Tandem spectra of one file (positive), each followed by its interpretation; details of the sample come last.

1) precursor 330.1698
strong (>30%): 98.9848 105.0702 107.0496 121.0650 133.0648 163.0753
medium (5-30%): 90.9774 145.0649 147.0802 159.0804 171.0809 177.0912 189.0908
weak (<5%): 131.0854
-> [M+NH4]+ of C19H20O4; a weak lead is c1cc(OCC2CO2)ccc1Cc1ccc(OCC2CO2)cc1 or something close to it. Likely class: Benzene and substituted derivatives. Elutes at 3.7 min.
Fragment ions: 177.0912 C11H13O2+; 171.0809 C12H11O+; 163.0753 C10H11O2+; 159.0804 C11H11O+; 147.0802 C10H11O+; 145.0649 C10H9O+; 133.0648 C9H9O+; 131.0854 C10H11+; 121.0650 C8H9O+; 107.0496 C7H7O+; 105.0702 C8H9+
Ranked candidates for C19H20O4 [M+NH4]+: c1cc(OCC2CO2)ccc1Cc1ccc(OCC2CO2)cc1 (15%); c1ccc(OCC2CO2)c(Cc2ccccc2OCC2CO2)c1 (12%); c1ccc(OCC2CO2)c(Cc2ccc(OCC3CO3)cc2)c1 (7%); something else (66%)

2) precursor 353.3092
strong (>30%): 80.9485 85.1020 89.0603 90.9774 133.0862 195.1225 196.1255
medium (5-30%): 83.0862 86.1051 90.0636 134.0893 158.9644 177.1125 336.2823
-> Fragments with one fitting formula: 133.0862 C6H13O3+, 89.0603 C4H9O2+, 85.1020 C6H13+, 83.0862 C6H11+. Elutes at 3.8 min.

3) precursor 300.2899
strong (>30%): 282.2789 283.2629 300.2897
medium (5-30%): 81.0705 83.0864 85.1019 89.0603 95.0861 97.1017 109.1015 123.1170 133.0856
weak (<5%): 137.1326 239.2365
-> Ion formula C18H38NO2+; adduct and structure open. Elutes at 3.8 min.

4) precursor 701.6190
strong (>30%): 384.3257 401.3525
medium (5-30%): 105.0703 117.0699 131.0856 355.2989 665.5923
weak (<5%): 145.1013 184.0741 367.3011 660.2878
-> Tentative composition C44H81N2O4+. Likely class: Fatty Acyls. Elutes at 3.8 min.
Fragment ions: 145.1013 C11H13+; 131.0856 C10H11+; 117.0699 C9H9+; 105.0703 C8H9+
Ranked candidates for C44H80N2O4 [M+H]+: CCCCCCC(O)CCCCCCCCCCC(=O)NCc1cccc(CNC(=O)CCCCCCCCCCC(O)CCCCCC)c1 (33%); something else (67%)

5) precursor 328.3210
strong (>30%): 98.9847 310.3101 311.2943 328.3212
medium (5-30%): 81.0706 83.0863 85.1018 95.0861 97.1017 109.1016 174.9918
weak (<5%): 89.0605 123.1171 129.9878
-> Ion formula C20H42NO2+; adduct and structure open. Elutes at 3.8 min.

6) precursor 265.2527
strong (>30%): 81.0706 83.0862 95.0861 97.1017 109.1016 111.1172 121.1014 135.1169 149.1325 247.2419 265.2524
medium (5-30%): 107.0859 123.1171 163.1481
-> Ion formula C18H33O+; adduct and structure open. Likely class: Fatty Acyls. Possibly formed in the source. Elutes at 3.9 min.
Fragment ions: 265.2524 precursor; 163.1481 C12H19+; 149.1325 C11H17+; 135.1169 C10H15+; 123.1171 C9H15+; 121.1014 C9H13+; 111.1172 C8H15+; 109.1016 C8H13+; 107.0859 C8H11+; 97.1017 C7H13+; 95.0861 C7H11+; 83.0862 C6H11+; 81.0706 C6H9+

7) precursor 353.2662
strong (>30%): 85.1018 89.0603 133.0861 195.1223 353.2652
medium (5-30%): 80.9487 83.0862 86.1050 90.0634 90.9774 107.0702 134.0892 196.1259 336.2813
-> Fragments with one fitting formula: 133.0861 C6H13O3+, 107.0702 C4H11O3+, 89.0603 C4H9O2+, 85.1018 C6H13+, 83.0862 C6H11+. Elutes at 3.9 min.

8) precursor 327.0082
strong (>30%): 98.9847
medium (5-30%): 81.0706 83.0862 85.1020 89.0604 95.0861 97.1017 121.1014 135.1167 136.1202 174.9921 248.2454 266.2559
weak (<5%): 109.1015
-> Tentative composition C9H19Cl3O4P+. Elutes at 3.9 min.

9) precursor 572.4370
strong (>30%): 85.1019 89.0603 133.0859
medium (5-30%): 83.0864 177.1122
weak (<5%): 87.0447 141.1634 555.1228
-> [M+NH4]+ of C28H58O10; a weak lead is CCCCCCCCCCOCCOCCOCCOCCOCCOCCOCCOCCOCCO or something close to it. Likely class: Organooxygen compounds. Elutes at 3.9 min.
Fragment ions: 177.1122 C8H17O4+; 133.0859 C6H13O3+; 89.0603 C4H9O2+; 85.1019 C6H13+; 83.0864 C6H11+
Ranked candidates for C28H58O10 [M+NH4]+: CCCCCCCCCCOCCOCCOCCOCCOCCOCCOCCOCCOCCO (32%); CC(C)CCCCCCCOCCOCCOCCOCCOCCOCCOCCOCCOCCO (4%); something else (64%)

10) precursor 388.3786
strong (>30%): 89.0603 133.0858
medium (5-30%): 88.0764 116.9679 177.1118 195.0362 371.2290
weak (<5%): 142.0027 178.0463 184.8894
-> Fragments with one fitting formula: 89.0603 C4H9O2+, 88.0764 C4H10NO+. Elutes at 3.9 min.

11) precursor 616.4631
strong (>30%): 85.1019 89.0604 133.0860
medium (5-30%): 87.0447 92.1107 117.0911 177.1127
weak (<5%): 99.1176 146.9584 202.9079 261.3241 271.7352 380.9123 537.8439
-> [M+NH4]+ of C30H62O11; a weak lead is CCCCCCCCCCOCCOCCOCCOCCOCCOCCOCCOCCOCCOCCO or something close to it. Likely class: Organooxygen compounds. Elutes at 4.0 min.
Fragment ions: 177.1127 C8H17O4+; 133.0860 C6H13O3+; 117.0911 C6H13O2+; 99.1176 C7H15+; 89.0604 C4H9O2+; 87.0447 C4H7O2+; 85.1019 C6H13+
Ranked candidates for C30H62O11 [M+NH4]+: CCCCCCCCCCOCCOCCOCCOCCOCCOCCOCCOCCOCCOCCO (36%); something else (64%)

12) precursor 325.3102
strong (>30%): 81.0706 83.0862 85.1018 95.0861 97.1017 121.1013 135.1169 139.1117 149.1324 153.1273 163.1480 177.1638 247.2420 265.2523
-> Ion formula C21H41O2+; adduct and structure open. Likely class: Fatty Acyls. Elutes at 4.0 min.
Fragment ions: 177.1638 C13H21+; 163.1480 C12H19+; 153.1273 C10H17O+; 149.1324 C11H17+; 139.1117 C9H15O+; 135.1169 C10H15+; 121.1013 C9H13+; 97.1017 C7H13+; 95.0861 C7H11+; 85.1018 C6H13+; 83.0862 C6H11+; 81.0706 C6H9+

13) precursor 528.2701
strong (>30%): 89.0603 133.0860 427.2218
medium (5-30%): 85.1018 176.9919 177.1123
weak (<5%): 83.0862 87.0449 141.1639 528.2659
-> Fragments with one fitting formula: 89.0603 C4H9O2+, 85.1018 C6H13+. Elutes at 4.0 min.

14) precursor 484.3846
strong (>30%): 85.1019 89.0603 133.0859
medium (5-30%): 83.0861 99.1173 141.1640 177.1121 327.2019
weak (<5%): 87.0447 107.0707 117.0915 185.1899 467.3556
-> [M+NH4]+ of C24H50O8; a weak lead is CCCCCCCCCCOCCOCCOCCOCCOCCOCCOCCO or something close to it. Likely class: Organooxygen compounds. Elutes at 4.0 min.
Fragment ions: 327.2019 C14H31O8+; 177.1121 C8H17O4+; 141.1640 C10H21+; 133.0859 C6H13O3+; 117.0915 C6H13O2+; 99.1173 C7H15+; 89.0603 C4H9O2+; 87.0447 C4H7O2+; 85.1019 C6H13+; 83.0861 C6H11+
Ranked candidates for C24H50O8 [M+NH4]+: CCCCCCCCCCOCCOCCOCCOCCOCCOCCOCCO (54%); something else (46%)

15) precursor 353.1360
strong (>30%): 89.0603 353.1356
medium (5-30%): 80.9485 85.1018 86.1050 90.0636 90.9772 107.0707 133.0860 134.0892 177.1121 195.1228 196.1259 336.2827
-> Fragments with one fitting formula: 107.0707 C4H11O3+, 89.0603 C4H9O2+, 85.1018 C6H13+. Elutes at 4.0 min.

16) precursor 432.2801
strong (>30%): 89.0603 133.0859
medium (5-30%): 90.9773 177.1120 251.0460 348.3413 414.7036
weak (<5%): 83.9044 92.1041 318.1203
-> Likely Nonaethylene glycol, OCCOCCOCCOCCOCCOCCOCCOCCOCCO (C18H38O10, [M+NH4]+). Likely class: Organooxygen compounds. A better scan would help confirm this. Elutes at 4.1 min.
Fragment ions: 177.1120 C8H17O4+ from *CCOCCOCCOCCO; 133.0859 C6H13O3+ from *CCOCCOCCO; 89.0603 C4H9O2+ from *CCOCCO
Ranked candidates for C18H38O10 [M+NH4]+: Nonaethylene glycol, OCCOCCOCCOCCOCCOCCOCCOCCOCCO (77%); something else (23%)

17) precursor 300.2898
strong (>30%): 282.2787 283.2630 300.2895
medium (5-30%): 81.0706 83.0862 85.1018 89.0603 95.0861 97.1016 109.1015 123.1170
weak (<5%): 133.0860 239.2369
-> Ion formula C18H38NO2+; adduct and structure open. Elutes at 4.1 min.

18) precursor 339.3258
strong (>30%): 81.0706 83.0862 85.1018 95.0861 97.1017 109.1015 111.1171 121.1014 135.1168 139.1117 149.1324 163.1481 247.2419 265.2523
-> Ion formula C22H43O2+; adduct and structure open. Likely class: Fatty Acyls. Elutes at 4.1 min.
Fragment ions: 163.1481 C12H19+; 149.1324 C11H17+; 139.1117 C9H15O+; 135.1168 C10H15+; 121.1014 C9H13+; 111.1171 C8H15+; 109.1015 C8H13+; 97.1017 C7H13+; 95.0861 C7H11+; 85.1018 C6H13+; 83.0862 C6H11+; 81.0706 C6H9+

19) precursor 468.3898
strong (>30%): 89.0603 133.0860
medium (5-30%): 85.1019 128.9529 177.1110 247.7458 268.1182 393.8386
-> Ion C24H54NO7+, likely [M+NH4]+ of C24H50O7; structure open. Elutes at 4.1 min.
Fragment ions: 85.1019 C6H13+
Ranked candidates for C24H50O7 [M+NH4]+: Hexaethylene glycol monododecyl ether, CCCCCCCCCCCCOCCOCCOCCOCCOCCOCCO (15%); CCCCCCCCCCC(C)OCCOCCOCCOCCOCCOCCO (in silico) (5%); CCCCCCCC(CCCC)OCCOCCOCCOCCOCCOCCO (4%); something else (76%)

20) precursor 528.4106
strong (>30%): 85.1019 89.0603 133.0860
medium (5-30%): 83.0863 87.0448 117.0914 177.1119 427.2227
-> [M+NH4]+ of C26H54O9; a weak lead is CCCCCCCCCCOCCOCCOCCOCCOCCOCCOCCOCCO or something close to it. Elutes at 4.2 min.
Fragment ions: 177.1119 C8H17O4+; 133.0860 C6H13O3+; 117.0914 C6H13O2+; 89.0603 C4H9O2+; 87.0448 C4H7O2+; 85.1019 C6H13+; 83.0863 C6H11+
Ranked candidates for C26H54O9 [M+NH4]+: CCCCCCCCCCOCCOCCOCCOCCOCCOCCOCCOCCO (47%); CC(C)CCCCCCCOCCOCCOCCOCCOCCOCCOCCOCCO (8%); CCCCCC(CCC)COCCOCCOCCOCCOCCOCCOCCOCCO (4%); something else (41%)

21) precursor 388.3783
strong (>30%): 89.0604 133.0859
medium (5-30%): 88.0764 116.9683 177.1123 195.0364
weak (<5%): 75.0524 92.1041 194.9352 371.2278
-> Fragments with one fitting formula: 89.0604 C4H9O2+, 88.0764 C4H10NO+. Elutes at 4.2 min.

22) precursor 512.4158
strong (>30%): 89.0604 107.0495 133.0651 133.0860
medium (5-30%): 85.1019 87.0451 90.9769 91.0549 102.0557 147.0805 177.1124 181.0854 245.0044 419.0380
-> Tentative composition C26H58NO8+. This spectrum alone may not be enough to confirm it. Elutes at 4.3 min.
Fragment ions: 177.1124 C8H17O4+; 147.0805 C10H11O+; 133.0860 C6H13O3+; 133.0651 C9H9O+; 107.0495 C7H7O+; 91.0549 C7H7+; 89.0604 C4H9O2+; 87.0451 C4H7O2+; 85.1019 C6H13+
Ranked candidates for C26H54O8 [M+NH4]+: Dodecylheptaglycol, CCCCCCCCCCCCOCCOCCOCCOCCOCCOCCOCCO (45%); something else (55%)

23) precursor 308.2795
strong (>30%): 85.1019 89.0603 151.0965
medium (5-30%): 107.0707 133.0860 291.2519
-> [M+NH4]+ of C16H34O4; a weak lead is 2-[2-(2-decoxyethoxy)ethoxy]ethanol, CCCCCCCCCCOCCOCCOCCO or something close to it. Likely class: Organooxygen compounds. Elutes at 4.3 min.
Fragment ions: 151.0965 C6H15O4+; 107.0707 C4H11O3+; 85.1019 C6H13+
Ranked candidates for C16H34O4 [M+NH4]+: 2-[2-(2-decoxyethoxy)ethoxy]ethanol, CCCCCCCCCCOCCOCCOCCO (44%); 2-[2-[2-(8-methylnonoxy)ethoxy]ethoxy]ethanol, CC(C)CCCCCCCOCCOCCOCCO (11%); something else (45%)

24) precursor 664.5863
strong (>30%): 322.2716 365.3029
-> Tentative composition C41H78NO5+. Elutes at 4.3 min.

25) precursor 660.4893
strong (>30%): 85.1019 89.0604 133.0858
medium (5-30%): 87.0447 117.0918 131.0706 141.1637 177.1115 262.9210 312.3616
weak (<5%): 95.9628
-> [M+NH4]+ of C32H66O12; a weak lead is CCCCCCCCCCOCCOCCOCCOCCOCCOCCOCCOCCOCCOCCOCCO or something close to it. Likely class: Organooxygen compounds. Elutes at 4.3 min.
Fragment ions: 141.1637 C10H21+; 133.0858 C6H13O3+; 131.0706 C6H11O3+; 117.0918 C6H13O2+; 89.0604 C4H9O2+; 87.0447 C4H7O2+; 85.1019 C6H13+
Ranked candidates for C32H66O12 [M+NH4]+: CCCCCCCCCCOCCOCCOCCOCCOCCOCCOCCOCCOCCOCCOCCO (35%); something else (65%)

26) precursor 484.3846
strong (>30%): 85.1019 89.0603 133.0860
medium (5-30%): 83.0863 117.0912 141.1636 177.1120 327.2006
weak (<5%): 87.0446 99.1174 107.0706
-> [M+NH4]+ of C24H50O8; a weak lead is CCCCCCCCCCOCCOCCOCCOCCOCCOCCOCCO or something close to it. Likely class: Organooxygen compounds. Elutes at 4.3 min.
Fragment ions: 177.1120 C8H17O4+; 141.1636 C10H21+; 133.0860 C6H13O3+; 117.0912 C6H13O2+; 99.1174 C7H15+; 89.0603 C4H9O2+; 87.0446 C4H7O2+; 85.1019 C6H13+; 83.0863 C6H11+
Ranked candidates for C24H50O8 [M+NH4]+: CCCCCCCCCCOCCOCCOCCOCCOCCOCCOCCO (54%); something else (46%)

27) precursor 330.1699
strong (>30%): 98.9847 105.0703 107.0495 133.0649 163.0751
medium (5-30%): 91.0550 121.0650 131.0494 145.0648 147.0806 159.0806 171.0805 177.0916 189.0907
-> [M+NH4]+ of C19H20O4; a weak lead is c1cc(OCC2CO2)ccc1Cc1ccc(OCC2CO2)cc1 or something close to it. Likely class: Benzene and substituted derivatives. Elutes at 4.3 min.
Fragment ions: 177.0916 C11H13O2+; 171.0805 C12H11O+; 163.0751 C10H11O2+; 159.0806 C11H11O+; 147.0806 C10H11O+; 145.0648 C10H9O+; 133.0649 C9H9O+; 131.0494 C9H7O+; 121.0650 C8H9O+; 107.0495 C7H7O+; 105.0703 C8H9+; 91.0550 C7H7+
Ranked candidates for C19H20O4 [M+NH4]+: c1cc(OCC2CO2)ccc1Cc1ccc(OCC2CO2)cc1 (15%); c1ccc(OCC2CO2)c(Cc2ccccc2OCC2CO2)c1 (12%); c1ccc(OCC2CO2)c(Cc2ccc(OCC3CO3)cc2)c1 (7%); something else (66%)

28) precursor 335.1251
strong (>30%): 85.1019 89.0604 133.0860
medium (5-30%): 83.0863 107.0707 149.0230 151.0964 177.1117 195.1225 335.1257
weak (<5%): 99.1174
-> [M+Na]+ of C19H20O4; a weak lead is c1cc(OCC2CO2)ccc1Cc1ccc(OCC2CO2)cc1 or something close to it. This ion alone may not settle the call. Elutes at 4.3 min.
Fragment ions: 335.1257 precursor; 149.0230 C8H5O3+; 107.0707 C4H11O3+; 85.1019 C6H13+; 83.0863 C6H11+

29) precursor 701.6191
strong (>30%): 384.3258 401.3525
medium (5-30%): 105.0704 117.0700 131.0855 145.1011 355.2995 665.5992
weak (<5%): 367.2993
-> Tentative composition C44H81N2O4+. Likely class: Fatty Acyls. Elutes at 4.4 min.
Fragment ions: 665.5992 C44H77N2O2+ (2 H2O lost); 145.1011 C11H13+; 131.0855 C10H11+; 117.0700 C9H9+; 105.0704 C8H9+
Ranked candidates for C44H80N2O4 [M+H]+: CCCCCCC(O)CCCCCCCCCCC(=O)NCc1cccc(CNC(=O)CCCCCCCCCCC(O)CCCCCC)c1 (33%); something else (67%)

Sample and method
Organism or sample type: Homo sapiens
Instrument: Exactive (Thermo Scientific)
Preparation in this study: Lipids extracted from cells, resuspended in chloroform/methanol 2:1; Ultimate 3000 UHPLC, Accucore C18 reverse phase column, Q Exactive Orbitrap, positive ESI, m/z 250-1800.
Extract: chloroform/methanol
Material: hepatoma cells
Treatment: palmitate
Strain: HepG2
Dataset: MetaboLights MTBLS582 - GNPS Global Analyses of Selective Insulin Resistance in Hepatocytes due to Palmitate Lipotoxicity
Keywords: Homo sapiens
